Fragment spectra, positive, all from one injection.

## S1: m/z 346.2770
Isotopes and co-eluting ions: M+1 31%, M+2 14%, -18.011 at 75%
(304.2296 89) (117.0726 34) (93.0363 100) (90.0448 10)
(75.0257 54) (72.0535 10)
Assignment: Mass differences fit C3H6 to 304.2296. Formula candidates: C19H40NO2S+, score 0.40. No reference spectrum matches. tR 11.9 min. CE 35.

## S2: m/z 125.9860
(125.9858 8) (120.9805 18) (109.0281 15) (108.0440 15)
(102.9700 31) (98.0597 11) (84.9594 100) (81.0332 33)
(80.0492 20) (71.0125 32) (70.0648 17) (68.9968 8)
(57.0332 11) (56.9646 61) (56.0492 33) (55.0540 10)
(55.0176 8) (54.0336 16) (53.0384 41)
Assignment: No confident formula. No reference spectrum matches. The spectrum may be mixed. tR 11.9 min. CE 35.

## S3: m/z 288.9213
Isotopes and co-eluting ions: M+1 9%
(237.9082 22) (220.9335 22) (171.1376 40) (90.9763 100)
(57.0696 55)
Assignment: No confident formula. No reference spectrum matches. tR 11.9 min. CE 35.

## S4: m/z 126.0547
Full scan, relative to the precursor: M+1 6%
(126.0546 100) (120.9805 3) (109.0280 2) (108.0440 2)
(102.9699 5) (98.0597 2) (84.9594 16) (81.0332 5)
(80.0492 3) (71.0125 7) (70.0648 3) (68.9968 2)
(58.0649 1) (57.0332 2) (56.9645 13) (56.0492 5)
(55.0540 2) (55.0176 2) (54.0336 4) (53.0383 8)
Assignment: Mass differences fit NH3 to 109.0280, CO to 98.0597, CH3NO to 81.0332, CH2O2 to 80.0492. Ion C6H8NO2+, likely [M+H]+ of C6H7NO2; structure open. Estimated probability 0.80. tR 11.9 min. CE 35.
Candidates for C6H7NO2 [M+H]+, with the chance of each: 9% 7-methyl-4H-1,4-oxazepin-5-one, CC1=CC(=O)NC=CO1; 6% 2-methyl-4H-1,4-oxazepin-5-one, CC1=CNC(=O)C=CO1; 4% Cc1occc(=O)c1N (in silico); 3% 2-methyl-1,4-oxazepin-6-ol, CC1=CN=CC(O)=CO1; 3% Cc1c(N)occc1=O (in silico); 75% not listed

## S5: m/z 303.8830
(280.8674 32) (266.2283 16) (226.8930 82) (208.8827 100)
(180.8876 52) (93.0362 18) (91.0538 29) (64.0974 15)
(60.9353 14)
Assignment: Likely inorganic or metal-containing ion. Estimated probability 0.80. The spectrum may be mixed. tR 11.9 min. CE 35.

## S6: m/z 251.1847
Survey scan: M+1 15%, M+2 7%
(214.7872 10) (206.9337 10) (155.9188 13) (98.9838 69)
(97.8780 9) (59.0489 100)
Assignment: The ion is C12H27O5+. This scan alone may not settle the call. Much of the strong signal is not assigned to this ion. tR 11.9 min. CE 35.

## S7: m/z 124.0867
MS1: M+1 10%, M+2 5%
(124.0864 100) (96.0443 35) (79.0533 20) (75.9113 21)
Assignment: Best ion formula, uncertain: C6H10N3+. tR 11.9 min. CE 35.

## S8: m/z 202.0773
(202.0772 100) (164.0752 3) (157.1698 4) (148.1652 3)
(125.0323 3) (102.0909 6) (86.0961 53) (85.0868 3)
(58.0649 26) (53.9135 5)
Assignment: No confident formula. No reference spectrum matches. The spectrum may be mixed. tR 11.9 min. CE 35.

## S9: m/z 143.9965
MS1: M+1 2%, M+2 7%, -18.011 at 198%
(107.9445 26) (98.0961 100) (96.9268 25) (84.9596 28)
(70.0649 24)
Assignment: Likely inorganic or metal-containing ion. This scan alone may not settle the call. Estimated probability 0.78. tR 11.9 min. CE 35.

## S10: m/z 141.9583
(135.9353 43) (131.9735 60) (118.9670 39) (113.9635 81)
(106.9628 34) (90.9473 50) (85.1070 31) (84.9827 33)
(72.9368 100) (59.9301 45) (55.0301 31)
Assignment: Likely inorganic or metal-containing ion. Estimated probability 0.65. tR 11.9 min. CE 35.

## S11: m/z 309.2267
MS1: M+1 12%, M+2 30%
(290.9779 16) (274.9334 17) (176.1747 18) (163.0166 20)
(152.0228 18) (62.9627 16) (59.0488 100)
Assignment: Tentatively PPG (5), CC(O)COC(C)COC(C)COC(C)COC(C)CO (C15H32O6, [M+H]+). tR 11.9 min. CE 35.

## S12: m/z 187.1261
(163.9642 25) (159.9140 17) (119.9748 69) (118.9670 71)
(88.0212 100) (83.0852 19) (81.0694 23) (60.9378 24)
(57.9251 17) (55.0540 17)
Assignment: Tentatively 3-cyclohexyl-1,1-dimethylthiourea, CN(C)C(=S)NC1CCCCC1 or a related isomer (C9H18N2S, [M+H]+). Much of the strong signal is not assigned to this ion. tR 11.9 min. CE 35.

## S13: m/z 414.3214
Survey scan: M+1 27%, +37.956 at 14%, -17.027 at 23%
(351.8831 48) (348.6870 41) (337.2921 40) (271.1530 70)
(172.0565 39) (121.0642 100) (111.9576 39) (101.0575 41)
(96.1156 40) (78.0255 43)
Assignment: The ion is C23H44NO5+. This scan alone may not settle the call. Much of the strong signal is not assigned to this ion. tR 11.9 min. CE 35.

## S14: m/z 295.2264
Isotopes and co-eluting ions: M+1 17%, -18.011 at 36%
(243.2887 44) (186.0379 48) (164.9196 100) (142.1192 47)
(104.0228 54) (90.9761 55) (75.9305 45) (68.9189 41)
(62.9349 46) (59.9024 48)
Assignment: The ion is C18H31O3+. This scan alone may not settle the call. Much of the strong signal is not assigned to this ion. tR 11.9 min. CE 35.

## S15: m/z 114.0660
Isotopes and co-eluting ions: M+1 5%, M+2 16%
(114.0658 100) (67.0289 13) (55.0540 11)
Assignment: Best ion formula, uncertain: C4H8N3O+. This scan alone may not settle the call. Estimated probability 0.86. tR 11.9 min. CE 35.

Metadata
Acquired on: Obitrap ID-X Tribrid
Method: HILIC, positive ESI, metabolomics
Run type: pooled QC
Sample: material: Bone
Data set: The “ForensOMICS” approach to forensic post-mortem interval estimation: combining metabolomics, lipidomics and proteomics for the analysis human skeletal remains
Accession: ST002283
